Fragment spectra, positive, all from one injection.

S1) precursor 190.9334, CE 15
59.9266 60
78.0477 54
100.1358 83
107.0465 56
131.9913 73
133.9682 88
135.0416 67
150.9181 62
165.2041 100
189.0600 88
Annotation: Reads as inorganic or metal-containing ion. This scan alone may not settle the call. Estimated probability 0.78. Eluted at 2.9 min.

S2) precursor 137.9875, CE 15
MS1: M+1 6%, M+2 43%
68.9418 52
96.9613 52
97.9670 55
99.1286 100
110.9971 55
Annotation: Reads as inorganic or metal-containing ion. This scan alone may not settle the call. Estimated probability 0.78. Eluted at 2.8 min.

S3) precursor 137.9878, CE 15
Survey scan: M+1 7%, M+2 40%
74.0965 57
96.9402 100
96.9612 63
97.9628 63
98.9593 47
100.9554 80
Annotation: Reads as inorganic or metal-containing ion. Estimated probability 0.80. Eluted at 2.9 min.

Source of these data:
MS platform: Waters SYNAPT G2-S
